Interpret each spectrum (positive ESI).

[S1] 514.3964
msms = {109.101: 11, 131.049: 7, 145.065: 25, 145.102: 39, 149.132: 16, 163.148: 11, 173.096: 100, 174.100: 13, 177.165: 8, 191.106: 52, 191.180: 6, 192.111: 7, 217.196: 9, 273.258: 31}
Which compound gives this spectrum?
Likely formula C32H48O4 ([M+NH4]+, ion C32H52NO4+). Retention time: 14.5 min.

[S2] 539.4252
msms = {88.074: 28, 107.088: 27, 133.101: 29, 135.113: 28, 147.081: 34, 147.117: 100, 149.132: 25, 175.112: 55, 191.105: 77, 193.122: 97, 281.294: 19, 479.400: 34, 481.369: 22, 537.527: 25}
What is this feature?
Best ion formula, uncertain: C34H55N2O3+. Another ion of the same compound would help confirm this. Retention time: 14.6 min.

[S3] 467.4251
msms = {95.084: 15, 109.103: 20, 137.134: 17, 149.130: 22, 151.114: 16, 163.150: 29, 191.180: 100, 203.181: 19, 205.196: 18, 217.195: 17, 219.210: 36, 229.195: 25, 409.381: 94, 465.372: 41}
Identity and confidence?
By mass alone: 163.150 C12H19+, 137.134 C10H17+, 109.103 C8H13+. Formula: undetermined. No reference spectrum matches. Retention time: 14.6 min.

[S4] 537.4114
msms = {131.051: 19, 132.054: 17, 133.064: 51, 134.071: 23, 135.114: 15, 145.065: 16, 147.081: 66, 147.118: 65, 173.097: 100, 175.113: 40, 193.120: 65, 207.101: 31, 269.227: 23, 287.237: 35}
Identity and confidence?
Best ion formula, uncertain: C34H53N2O3+. Another ion of the same compound would help confirm this. Retention time: 14.6 min.

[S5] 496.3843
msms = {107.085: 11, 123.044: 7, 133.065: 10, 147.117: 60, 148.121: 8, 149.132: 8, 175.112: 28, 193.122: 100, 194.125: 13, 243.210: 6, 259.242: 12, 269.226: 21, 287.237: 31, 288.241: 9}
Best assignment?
Likely formula C32H46O3 ([M+NH4]+, ion C32H50NO3+). Retention time: 14.6 min.

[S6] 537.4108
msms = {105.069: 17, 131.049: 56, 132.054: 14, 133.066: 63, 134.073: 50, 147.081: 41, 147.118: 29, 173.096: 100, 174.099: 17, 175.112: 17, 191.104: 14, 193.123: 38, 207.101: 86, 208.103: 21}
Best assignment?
Best ion formula, uncertain: C34H53N2O3+. Another ion of the same compound would help confirm this. Retention time: 14.6 min.

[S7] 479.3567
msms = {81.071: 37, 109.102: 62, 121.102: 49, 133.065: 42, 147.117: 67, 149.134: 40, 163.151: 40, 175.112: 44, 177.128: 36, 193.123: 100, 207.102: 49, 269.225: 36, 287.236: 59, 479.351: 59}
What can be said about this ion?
Best ion formula, uncertain: C32H47O3+. A better scan would help confirm this. Retention time: 14.6 min.

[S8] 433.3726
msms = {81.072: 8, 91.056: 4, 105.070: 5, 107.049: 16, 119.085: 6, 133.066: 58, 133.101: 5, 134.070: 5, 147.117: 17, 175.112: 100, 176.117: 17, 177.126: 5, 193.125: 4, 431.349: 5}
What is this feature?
Best ion formula, uncertain: C28H49O3+. A better scan would help confirm this. Retention time: 14.6 min.

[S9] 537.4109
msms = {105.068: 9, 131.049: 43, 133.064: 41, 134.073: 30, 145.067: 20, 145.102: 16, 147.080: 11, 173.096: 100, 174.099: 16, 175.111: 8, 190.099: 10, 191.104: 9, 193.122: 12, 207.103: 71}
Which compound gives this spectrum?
Formula: undetermined. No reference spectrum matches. Retention time: 14.7 min.

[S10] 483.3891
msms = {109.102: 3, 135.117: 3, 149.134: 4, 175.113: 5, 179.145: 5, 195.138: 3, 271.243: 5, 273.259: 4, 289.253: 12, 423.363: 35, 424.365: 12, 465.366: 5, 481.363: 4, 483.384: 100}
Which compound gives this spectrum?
Likely formula C32H50O3 ([M+H]+, ion C32H51O3+). Retention time: 14.7 min.

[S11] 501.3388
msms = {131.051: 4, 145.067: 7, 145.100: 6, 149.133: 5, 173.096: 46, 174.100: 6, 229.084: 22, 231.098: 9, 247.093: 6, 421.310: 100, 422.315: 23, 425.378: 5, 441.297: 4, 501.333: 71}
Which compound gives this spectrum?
Ranked ion formulas (unconfirmed): C26H49N2O5S+ 0.10. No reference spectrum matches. Retention time: 14.7 min.

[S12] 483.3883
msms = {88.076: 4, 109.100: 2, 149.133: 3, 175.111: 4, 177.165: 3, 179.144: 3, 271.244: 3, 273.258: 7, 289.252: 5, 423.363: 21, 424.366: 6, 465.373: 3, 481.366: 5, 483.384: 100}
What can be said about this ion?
Likely formula C32H50O3 ([M+H]+, ion C32H51O3+). Retention time: 14.7 min.

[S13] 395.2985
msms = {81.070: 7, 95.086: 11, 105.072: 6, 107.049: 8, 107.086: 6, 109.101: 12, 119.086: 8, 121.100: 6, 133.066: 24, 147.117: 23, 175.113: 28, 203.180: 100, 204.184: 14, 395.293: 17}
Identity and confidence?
Best ion formula, uncertain: C27H39O2+. Retention time: 14.8 min.

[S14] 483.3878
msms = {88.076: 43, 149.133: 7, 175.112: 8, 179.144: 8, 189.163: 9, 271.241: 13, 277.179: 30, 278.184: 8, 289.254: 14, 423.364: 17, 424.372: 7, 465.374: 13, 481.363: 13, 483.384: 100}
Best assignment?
Precursor loses H2O to 465.374, C2H4O2 to 423.364. Likely formula C32H50O3 ([M+H]+, ion C32H51O3+). A better scan would help confirm this. Retention time: 14.8 min.

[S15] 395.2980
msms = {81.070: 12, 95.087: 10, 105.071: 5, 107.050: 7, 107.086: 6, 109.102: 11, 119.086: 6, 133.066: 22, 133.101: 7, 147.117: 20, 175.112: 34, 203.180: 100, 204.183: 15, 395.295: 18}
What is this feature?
Best ion formula, uncertain: C27H39O2+. Retention time: 14.8 min.

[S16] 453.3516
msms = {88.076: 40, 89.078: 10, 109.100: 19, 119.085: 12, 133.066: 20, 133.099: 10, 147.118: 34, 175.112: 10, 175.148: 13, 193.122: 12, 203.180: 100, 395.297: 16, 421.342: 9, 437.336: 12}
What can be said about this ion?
Best ion formula, uncertain: C29H45N2O2+. Another ion of the same compound would help confirm this. Retention time: 14.8 min.

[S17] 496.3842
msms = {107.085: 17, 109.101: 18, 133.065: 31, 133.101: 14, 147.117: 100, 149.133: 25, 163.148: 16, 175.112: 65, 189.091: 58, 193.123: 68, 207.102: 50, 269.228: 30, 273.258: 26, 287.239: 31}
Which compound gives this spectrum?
Likely formula C32H46O3 ([M+NH4]+, ion C32H50NO3+). Retention time: 14.8 min.

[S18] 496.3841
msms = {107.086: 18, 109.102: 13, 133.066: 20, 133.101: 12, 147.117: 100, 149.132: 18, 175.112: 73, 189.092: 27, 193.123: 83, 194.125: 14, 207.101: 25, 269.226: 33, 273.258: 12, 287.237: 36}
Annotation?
Likely formula C32H46O3 ([M+NH4]+, ion C32H50NO3+). Retention time: 14.8 min.

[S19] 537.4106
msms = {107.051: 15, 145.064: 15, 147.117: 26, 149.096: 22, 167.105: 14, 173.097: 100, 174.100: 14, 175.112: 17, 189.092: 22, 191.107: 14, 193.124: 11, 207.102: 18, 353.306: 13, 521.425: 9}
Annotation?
Best ion formula, uncertain: C34H53N2O3+. Another ion of the same compound would help confirm this. Retention time: 14.8 min.

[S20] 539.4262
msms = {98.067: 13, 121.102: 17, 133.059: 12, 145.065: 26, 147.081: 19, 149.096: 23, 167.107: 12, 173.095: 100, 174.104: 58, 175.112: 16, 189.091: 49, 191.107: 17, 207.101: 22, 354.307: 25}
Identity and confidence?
Formula: undetermined. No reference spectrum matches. Retention time: 14.9 min.

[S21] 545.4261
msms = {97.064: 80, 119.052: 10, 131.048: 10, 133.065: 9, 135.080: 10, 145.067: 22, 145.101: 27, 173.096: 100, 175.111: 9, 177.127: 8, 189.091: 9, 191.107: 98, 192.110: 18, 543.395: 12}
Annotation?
Formula: undetermined. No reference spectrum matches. Retention time: 14.9 min.

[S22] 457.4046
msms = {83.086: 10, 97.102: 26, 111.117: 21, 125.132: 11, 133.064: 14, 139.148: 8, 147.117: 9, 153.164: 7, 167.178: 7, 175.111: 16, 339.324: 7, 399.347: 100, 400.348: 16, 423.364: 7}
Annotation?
By mass alone: 125.132 C9H17+, 111.117 C8H15+, 97.102 C7H13+. Formula: undetermined. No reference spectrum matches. Retention time: 14.9 min.

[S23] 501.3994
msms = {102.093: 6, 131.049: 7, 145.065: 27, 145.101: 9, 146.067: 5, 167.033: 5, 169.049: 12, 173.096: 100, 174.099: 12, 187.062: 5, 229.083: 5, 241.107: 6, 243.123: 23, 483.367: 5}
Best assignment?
Best ion formula, uncertain: C32H53O4+. A better scan would help confirm this. Retention time: 15.0 min.

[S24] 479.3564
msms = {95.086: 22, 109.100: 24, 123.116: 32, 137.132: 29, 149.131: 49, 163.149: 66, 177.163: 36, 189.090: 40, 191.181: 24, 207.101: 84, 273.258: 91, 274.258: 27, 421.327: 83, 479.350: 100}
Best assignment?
Peaks explained: 273.258 C20H33+, 207.101 C12H15O3+, 163.149 C12H19+. Likely formula C32H46O3 ([M+H]+, ion C32H47O3+). Retention time: 15.0 min.

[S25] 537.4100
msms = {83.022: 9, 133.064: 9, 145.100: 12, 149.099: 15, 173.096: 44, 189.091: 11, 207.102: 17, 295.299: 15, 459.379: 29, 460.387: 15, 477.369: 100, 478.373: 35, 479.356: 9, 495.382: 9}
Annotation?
Best ion formula, uncertain: C32H57O6+. A better scan would help confirm this. Some main peaks are unassigned, so the spectrum may be mixed. Retention time: 15.0 min.

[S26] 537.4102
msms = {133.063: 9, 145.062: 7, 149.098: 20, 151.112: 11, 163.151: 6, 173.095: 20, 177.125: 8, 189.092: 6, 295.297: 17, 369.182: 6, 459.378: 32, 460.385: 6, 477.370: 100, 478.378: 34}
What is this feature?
Best ion formula, uncertain: C32H57O6+. A better scan would help confirm this. Some main peaks are unassigned, so the spectrum may be mixed. Retention time: 15.0 min.

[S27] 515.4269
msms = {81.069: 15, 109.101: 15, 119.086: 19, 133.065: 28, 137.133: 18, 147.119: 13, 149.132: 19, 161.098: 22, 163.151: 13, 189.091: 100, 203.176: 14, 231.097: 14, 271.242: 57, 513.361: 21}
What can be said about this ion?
Formula: undetermined. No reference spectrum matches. Retention time: 15.0 min.

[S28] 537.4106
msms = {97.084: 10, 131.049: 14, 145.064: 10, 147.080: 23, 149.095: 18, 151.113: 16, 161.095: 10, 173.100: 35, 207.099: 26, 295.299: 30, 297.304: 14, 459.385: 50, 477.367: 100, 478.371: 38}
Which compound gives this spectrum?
Best ion formula, uncertain: C32H57O6+. A better scan would help confirm this. Retention time: 15.0 min.

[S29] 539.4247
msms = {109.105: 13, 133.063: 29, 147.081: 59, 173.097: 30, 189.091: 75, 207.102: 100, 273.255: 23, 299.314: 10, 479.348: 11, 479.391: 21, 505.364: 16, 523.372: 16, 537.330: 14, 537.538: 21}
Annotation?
Formula: undetermined. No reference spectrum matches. Retention time: 15.1 min.

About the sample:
Sample origin: Euphorbia hyssopifolia
Instrument: Maxis II q-TOF
Preparation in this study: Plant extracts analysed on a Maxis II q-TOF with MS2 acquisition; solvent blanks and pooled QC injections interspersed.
Material: stem
Study: Various plant parts
Keywords: Euphorbia, LC-MS
